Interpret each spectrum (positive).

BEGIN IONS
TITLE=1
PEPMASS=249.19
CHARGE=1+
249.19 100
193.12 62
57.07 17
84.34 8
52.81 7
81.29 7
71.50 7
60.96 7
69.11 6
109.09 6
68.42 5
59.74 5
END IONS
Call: Likely formula C16H24O2 ([M+H]+, ion C16H25O2+). A better scan would help confirm this. It comes off at 6.3 min.
Possible structures for C16H24O2 [M+H]+ (probability): 3',5'-Bis(tert-butyl)-4'-hydroxyacetophenone, CC(=O)c1cc(C(C)(C)C)c(O)c(C(C)(C)C)c1: 30% | 4-tert-butyl-3-methoxy-2-(3-methylbut-2-enyl)phenol, COc1c(C(C)(C)C)ccc(O)c1CC=C(C)C: 4% | 4-tert-butyl-2,2,6,7-tetramethyl-3H-1-benzofuran-5-ol, Cc1c(C)c2c(c(C(C)(C)C)c1O)CC(C)(C)O2: 4% | none of these: 62%

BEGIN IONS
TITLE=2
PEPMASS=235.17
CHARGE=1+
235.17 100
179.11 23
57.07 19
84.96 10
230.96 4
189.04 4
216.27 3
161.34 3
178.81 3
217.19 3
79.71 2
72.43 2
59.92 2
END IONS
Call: Likely formula C15H22O2 ([M+H]+, ion C15H23O2+). A better scan would help confirm this. It comes off at 6.3 min.
Possible structures for C15H22O2 [M+H]+ (probability): 3,5-Ditert-butyl-4-hydroxybenzaldehyde, CC(C)(C)c1cc(C=O)cc(C(C)(C)C)c1O: 42% | 3,5-Di-tert-butylsalicylaldehyde, CC(C)(C)c1cc(C=O)c(O)c(C(C)(C)C)c1: 6% | none of these: 52%

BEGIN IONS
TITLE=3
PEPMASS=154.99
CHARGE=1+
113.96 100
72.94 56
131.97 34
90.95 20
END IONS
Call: Reads as inorganic or metal-containing ion. A better scan would help confirm this. It comes off at 6.5 min.

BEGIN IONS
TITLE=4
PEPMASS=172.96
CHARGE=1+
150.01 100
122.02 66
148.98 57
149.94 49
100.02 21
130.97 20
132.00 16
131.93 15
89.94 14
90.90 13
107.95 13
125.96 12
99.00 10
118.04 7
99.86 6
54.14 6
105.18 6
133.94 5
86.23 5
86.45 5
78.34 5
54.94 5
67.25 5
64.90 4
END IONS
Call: Reads as inorganic or metal-containing ion. A better scan would help confirm this. It comes off at 6.7 min.

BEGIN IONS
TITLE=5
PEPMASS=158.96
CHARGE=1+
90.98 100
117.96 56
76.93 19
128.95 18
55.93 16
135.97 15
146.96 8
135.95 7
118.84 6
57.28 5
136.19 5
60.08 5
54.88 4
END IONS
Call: Reads as inorganic or metal-containing ion. A better scan would help confirm this. It comes off at 7.1 min.

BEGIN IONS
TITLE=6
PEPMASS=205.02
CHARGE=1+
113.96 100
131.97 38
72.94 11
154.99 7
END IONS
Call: Reads as inorganic or metal-containing ion. A better scan would help confirm this. It comes off at 7.0 min.

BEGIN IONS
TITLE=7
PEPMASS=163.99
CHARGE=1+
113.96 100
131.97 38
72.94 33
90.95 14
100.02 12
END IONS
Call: Likely iron adduct ion: FeC5H6N3+. A better scan would help confirm this. It comes off at 6.4 min.

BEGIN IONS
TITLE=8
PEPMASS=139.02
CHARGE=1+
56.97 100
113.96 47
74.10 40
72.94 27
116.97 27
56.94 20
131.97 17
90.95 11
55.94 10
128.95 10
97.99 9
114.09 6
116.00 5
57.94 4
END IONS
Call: Reads as inorganic or metal-containing ion. A better scan would help confirm this. It comes off at 6.4 min.

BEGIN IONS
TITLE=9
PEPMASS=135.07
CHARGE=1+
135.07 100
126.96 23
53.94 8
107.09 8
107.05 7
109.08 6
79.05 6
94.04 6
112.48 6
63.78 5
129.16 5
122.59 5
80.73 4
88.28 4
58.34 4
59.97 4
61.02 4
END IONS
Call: Ion formula probably C6H7N4+. A better scan would help confirm this. It comes off at 6.7 min.

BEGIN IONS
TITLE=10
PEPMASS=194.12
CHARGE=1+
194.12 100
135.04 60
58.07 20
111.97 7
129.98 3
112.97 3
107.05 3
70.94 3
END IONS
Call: Tentatively (4-carboxyphenyl)methyl-trimethylazanium, C[N+](C)(C)Cc1ccc(C(=O)O)cc1 (C11H16NO2, [M]+). A better scan would help confirm this. It comes off at 7.1 min.
Possible structures for C11H16NO2 [M]+ (probability): (4-carboxyphenyl)methyl-trimethylazanium, C[N+](C)(C)Cc1ccc(C(=O)O)cc1: 52% | (3-carboxyphenyl)methyl-trimethylazanium, C[N+](C)(C)Cc1cccc(C(=O)O)c1: 6% | none of these: 42%

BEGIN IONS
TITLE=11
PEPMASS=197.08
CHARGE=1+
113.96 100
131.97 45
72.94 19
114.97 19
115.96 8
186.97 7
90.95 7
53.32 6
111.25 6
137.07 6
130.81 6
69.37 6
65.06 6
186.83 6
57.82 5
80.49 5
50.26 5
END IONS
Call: Reads as inorganic or metal-containing ion. A better scan would help confirm this. It comes off at 7.0 min.

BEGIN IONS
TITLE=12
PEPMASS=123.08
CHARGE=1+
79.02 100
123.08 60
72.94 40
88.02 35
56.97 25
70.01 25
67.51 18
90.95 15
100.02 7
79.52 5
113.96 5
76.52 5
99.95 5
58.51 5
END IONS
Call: Ion formula probably C8H11O+. A better scan would help confirm this. It comes off at 7.1 min.

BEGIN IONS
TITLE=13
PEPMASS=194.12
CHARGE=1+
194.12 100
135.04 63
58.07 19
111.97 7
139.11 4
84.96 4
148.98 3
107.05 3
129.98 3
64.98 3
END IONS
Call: Tentatively (4-carboxyphenyl)methyl-trimethylazanium, C[N+](C)(C)Cc1ccc(C(=O)O)cc1 (C11H16NO2, [M]+). A better scan would help confirm this. It comes off at 6.1 min.
Possible structures for C11H16NO2 [M]+ (probability): (4-carboxyphenyl)methyl-trimethylazanium, C[N+](C)(C)Cc1ccc(C(=O)O)cc1: 53% | (3-carboxyphenyl)methyl-trimethylazanium, C[N+](C)(C)Cc1cccc(C(=O)O)c1: 6% | none of these: 41%

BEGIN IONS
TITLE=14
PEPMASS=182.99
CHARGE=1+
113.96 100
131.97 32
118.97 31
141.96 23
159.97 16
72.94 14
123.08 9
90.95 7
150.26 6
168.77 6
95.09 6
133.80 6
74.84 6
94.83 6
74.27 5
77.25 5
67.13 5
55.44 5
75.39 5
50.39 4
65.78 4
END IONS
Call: Reads as inorganic or metal-containing ion. A better scan would help confirm this. It comes off at 6.1 min.

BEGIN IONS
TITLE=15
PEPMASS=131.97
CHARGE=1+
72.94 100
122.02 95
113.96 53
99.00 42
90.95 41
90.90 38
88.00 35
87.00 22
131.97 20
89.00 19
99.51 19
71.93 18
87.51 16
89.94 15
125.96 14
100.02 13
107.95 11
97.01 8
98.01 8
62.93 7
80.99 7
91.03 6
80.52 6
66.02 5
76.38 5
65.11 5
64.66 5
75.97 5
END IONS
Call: Reads as inorganic or metal-containing ion. A better scan would help confirm this. It comes off at 6.1 min.

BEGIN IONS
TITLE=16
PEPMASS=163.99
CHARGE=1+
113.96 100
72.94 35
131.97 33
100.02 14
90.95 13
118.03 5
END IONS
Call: Likely iron adduct ion: FeC5H6N3+. A better scan would help confirm this. It comes off at 6.9 min.

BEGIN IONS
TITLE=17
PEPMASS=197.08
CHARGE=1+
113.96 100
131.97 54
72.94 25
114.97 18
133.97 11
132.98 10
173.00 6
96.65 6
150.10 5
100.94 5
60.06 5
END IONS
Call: Reads as inorganic or metal-containing ion. A better scan would help confirm this. It comes off at 6.0 min.

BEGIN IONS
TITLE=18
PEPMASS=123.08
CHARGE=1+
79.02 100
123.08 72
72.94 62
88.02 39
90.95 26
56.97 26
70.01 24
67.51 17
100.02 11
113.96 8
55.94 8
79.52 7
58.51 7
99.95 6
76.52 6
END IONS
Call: Ion formula probably C8H11O+. A better scan would help confirm this. It comes off at 6.0 min.

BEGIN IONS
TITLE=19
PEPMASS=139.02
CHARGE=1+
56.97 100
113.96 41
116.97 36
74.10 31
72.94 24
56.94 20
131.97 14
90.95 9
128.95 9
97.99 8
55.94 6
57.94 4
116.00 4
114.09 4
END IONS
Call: Reads as inorganic or metal-containing ion. A better scan would help confirm this. It comes off at 6.9 min.

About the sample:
MS platform: Q Exactive
Run type: blank
Method: C18 RP, positive, Q Exactive
Title: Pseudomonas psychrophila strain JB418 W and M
